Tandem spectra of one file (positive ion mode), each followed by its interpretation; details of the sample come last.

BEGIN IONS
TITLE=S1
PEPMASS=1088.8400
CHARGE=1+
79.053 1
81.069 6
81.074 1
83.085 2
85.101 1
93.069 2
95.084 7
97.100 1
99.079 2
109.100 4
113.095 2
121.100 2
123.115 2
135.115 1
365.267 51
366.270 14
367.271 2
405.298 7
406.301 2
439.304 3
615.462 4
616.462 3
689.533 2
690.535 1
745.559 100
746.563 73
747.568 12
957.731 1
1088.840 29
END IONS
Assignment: Ion C63H116NaO12+, likely [M+Na]+ of C63H116O12; structure open. Class: Glycerolipids. The selected precursor is its M+1 isotope peak. Eluted at 9.5 min.

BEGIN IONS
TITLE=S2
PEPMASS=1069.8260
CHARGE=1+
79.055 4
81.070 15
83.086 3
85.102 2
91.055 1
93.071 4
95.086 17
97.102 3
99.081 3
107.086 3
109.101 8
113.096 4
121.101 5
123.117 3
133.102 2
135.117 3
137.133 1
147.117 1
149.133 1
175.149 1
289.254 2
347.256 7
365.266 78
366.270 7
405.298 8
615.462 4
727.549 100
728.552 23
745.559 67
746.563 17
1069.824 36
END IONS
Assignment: Small ions: 109.101 C8H13+, 95.086 C7H11+, 81.070 C6H9+. Eluted at 9.6 min.

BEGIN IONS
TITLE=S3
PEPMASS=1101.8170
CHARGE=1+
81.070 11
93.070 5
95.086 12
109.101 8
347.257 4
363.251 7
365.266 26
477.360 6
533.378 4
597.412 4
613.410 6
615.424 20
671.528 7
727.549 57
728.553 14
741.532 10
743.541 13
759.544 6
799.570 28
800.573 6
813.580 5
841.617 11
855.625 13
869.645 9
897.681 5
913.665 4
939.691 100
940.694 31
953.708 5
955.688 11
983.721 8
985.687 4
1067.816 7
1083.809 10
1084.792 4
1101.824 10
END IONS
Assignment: Small ions: 109.101 C8H13+, 95.086 C7H11+, 81.070 C6H9+. Eluted at 9.6 min.

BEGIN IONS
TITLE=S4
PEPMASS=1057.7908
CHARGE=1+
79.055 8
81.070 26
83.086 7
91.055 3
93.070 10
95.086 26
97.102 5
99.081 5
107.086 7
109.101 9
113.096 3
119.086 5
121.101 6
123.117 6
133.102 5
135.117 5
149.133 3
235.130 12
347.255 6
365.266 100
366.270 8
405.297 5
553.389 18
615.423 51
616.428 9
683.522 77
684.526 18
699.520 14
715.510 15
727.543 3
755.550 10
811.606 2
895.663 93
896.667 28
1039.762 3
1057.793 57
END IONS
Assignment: Small ions: 133.102 C10H13+, 119.086 C9H11+, 109.101 C8H13+, 107.086 C8H11+, 95.086 C7H11+, 93.070 C7H9+, 83.086 C6H11+, 81.070 C6H9+, 79.055 C6H7+. Eluted at 9.6 min.

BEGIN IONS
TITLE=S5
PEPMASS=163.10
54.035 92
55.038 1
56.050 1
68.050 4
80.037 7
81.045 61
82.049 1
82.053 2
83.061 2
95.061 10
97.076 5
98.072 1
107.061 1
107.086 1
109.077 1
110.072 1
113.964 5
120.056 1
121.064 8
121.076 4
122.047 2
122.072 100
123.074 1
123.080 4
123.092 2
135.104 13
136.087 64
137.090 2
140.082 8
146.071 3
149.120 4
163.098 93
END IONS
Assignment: Small ions: 122.072 C6H8N3+, 95.061 C5H7N2+, 81.045 C4H5N2+. Eluted at 9.6 min.

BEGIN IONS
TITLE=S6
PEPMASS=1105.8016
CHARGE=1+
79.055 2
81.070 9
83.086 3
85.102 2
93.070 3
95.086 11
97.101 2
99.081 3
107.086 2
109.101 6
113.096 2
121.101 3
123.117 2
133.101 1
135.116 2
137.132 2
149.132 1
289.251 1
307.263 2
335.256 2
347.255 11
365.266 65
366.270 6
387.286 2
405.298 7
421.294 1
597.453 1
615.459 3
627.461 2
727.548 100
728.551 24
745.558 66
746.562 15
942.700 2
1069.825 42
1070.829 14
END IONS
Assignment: Small ions: 109.101 C8H13+, 95.086 C7H11+, 81.070 C6H9+. Eluted at 9.6 min.

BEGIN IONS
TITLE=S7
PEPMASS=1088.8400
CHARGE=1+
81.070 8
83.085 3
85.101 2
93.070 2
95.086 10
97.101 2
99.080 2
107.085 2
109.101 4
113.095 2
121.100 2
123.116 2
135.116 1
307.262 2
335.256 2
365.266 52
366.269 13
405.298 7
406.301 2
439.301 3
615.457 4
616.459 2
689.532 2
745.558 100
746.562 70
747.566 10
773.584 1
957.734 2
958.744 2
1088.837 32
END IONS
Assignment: Ion C63H116NaO12+, likely [M+Na]+ of C63H116O12; structure open. Class: Glycerolipids. The selected precursor is its M+1 isotope peak. Eluted at 9.6 min.

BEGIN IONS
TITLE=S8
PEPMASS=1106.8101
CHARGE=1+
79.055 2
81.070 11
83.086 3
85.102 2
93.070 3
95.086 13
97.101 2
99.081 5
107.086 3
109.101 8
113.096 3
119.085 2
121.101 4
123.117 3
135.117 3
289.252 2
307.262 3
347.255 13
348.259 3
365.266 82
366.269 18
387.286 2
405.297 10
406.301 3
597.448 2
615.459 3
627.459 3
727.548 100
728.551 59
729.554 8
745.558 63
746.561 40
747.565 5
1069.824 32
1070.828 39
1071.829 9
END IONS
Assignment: Small ions: 109.101 C8H13+, 95.086 C7H11+, 81.070 C6H9+. Eluted at 9.6 min.

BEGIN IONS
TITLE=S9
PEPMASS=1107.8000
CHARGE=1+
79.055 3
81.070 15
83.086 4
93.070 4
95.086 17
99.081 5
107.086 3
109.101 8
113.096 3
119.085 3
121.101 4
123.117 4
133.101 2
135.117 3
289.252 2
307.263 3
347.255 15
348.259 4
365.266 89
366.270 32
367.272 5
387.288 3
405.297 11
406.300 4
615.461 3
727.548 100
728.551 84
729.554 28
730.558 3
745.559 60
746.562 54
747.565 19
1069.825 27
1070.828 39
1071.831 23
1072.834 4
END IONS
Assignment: Small ions: 109.101 C8H13+, 99.081 C6H11O+, 95.086 C7H11+, 81.070 C6H9+. Eluted at 9.6 min.

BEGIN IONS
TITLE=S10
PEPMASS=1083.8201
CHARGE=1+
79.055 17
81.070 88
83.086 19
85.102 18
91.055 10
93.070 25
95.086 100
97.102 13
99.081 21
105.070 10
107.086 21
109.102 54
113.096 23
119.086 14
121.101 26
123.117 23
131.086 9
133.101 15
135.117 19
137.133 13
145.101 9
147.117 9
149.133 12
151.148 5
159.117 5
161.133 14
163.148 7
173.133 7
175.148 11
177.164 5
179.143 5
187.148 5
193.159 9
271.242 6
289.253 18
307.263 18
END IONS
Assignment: Small ions: 173.133 C13H17+, 163.148 C12H19+, 161.133 C12H17+, 159.117 C12H15+, 151.148 C11H19+, 149.133 C11H17+, 147.117 C11H15+, 145.101 C11H13+, 137.133 C10H17+, 133.101 C10H13+, 131.086 C10H11+, 119.086 C9H11+, 113.096 C7H13O+, 109.102 C8H13+, 107.086 C8H11+, 105.070 C8H9+, 99.081 C6H11O+, 97.102 C7H13+, 95.086 C7H11+, 93.070 C7H9+, 91.055 C7H7+, 85.102 C6H13+, 83.086 C6H11+, 81.070 C6H9+, 79.055 C6H7+. Eluted at 9.6 min.

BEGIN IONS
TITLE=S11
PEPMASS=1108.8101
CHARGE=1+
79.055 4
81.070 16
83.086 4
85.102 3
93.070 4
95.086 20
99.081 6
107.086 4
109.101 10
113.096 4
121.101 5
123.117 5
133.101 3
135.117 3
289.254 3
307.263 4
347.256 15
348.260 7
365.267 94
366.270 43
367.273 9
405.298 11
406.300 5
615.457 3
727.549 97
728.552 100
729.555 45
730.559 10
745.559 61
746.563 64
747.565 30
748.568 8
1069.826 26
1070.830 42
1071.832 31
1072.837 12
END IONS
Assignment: Small ions: 109.101 C8H13+, 99.081 C6H11O+, 95.086 C7H11+, 81.070 C6H9+. Eluted at 9.6 min.

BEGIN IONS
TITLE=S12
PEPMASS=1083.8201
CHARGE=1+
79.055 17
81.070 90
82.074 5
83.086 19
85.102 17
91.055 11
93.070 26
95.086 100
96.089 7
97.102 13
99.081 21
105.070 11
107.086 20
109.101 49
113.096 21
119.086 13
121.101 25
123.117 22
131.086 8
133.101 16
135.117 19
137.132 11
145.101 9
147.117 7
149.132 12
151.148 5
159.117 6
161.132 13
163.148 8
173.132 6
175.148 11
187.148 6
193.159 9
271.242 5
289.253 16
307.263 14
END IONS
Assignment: Small ions: 173.132 C13H17+, 163.148 C12H19+, 161.132 C12H17+, 159.117 C12H15+, 151.148 C11H19+, 149.132 C11H17+, 147.117 C11H15+, 145.101 C11H13+, 137.132 C10H17+, 133.101 C10H13+, 131.086 C10H11+, 119.086 C9H11+, 113.096 C7H13O+, 109.101 C8H13+, 107.086 C8H11+, 105.070 C8H9+, 99.081 C6H11O+, 97.102 C7H13+, 95.086 C7H11+, 93.070 C7H9+, 91.055 C7H7+, 85.102 C6H13+, 83.086 C6H11+, 81.070 C6H9+, 79.055 C6H7+. Eluted at 9.6 min.

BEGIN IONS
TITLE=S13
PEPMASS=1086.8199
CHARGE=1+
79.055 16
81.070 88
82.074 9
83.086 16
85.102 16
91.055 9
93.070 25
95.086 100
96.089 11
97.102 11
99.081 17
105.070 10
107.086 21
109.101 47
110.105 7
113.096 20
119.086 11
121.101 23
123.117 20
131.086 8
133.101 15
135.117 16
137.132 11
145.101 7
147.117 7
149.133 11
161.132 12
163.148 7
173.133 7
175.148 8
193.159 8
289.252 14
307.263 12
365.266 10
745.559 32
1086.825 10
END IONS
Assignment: Small ions: 173.133 C13H17+, 163.148 C12H19+, 161.132 C12H17+, 149.133 C11H17+, 147.117 C11H15+, 145.101 C11H13+, 137.132 C10H17+, 133.101 C10H13+, 131.086 C10H11+, 119.086 C9H11+, 113.096 C7H13O+, 109.101 C8H13+, 107.086 C8H11+, 105.070 C8H9+, 99.081 C6H11O+, 97.102 C7H13+, 95.086 C7H11+, 93.070 C7H9+, 91.055 C7H7+, 85.102 C6H13+, 83.086 C6H11+, 81.070 C6H9+, 79.055 C6H7+. Eluted at 9.6 min.

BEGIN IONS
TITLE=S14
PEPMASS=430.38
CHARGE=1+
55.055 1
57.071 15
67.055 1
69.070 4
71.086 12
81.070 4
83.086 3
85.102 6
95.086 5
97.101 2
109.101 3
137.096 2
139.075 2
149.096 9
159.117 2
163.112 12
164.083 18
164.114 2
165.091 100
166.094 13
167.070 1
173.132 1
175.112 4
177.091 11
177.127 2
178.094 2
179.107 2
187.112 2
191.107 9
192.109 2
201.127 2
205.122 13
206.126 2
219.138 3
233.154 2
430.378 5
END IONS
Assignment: Small ions: 149.096 C10H13O+, 85.102 C6H13+, 71.086 C5H11+. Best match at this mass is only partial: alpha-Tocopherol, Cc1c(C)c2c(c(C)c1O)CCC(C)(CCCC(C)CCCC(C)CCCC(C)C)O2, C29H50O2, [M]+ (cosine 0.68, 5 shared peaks). Eluted at 9.6 min.

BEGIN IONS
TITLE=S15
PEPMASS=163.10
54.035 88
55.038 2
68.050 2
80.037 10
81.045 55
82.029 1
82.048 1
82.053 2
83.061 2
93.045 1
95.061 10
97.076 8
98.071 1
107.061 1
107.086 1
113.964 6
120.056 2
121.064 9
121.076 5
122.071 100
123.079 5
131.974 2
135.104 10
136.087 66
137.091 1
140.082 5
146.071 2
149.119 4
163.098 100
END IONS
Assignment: Small ions: 95.061 C5H7N2+, 81.045 C4H5N2+. Eluted at 9.6 min.

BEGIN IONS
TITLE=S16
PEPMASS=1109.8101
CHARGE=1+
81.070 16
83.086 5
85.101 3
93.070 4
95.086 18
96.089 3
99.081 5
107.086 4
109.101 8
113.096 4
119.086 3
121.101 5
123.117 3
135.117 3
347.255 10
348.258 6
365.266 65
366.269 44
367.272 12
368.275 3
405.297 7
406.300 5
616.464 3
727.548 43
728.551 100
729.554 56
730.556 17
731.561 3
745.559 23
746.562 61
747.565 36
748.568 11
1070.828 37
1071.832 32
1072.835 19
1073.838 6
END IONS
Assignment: Small ions: 109.101 C8H13+, 95.086 C7H11+, 81.070 C6H9+. Eluted at 9.6 min.

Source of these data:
Organism or sample type: Euphorbiaceae
Acquired on: Q-Exactive Plus
Preparation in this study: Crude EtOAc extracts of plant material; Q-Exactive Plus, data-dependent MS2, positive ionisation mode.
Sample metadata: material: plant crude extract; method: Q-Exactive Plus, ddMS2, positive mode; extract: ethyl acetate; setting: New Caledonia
Project: New Caledonian Euphorbiaceae part1
Tags: euphorbiaceae, new-caledonia
Accession: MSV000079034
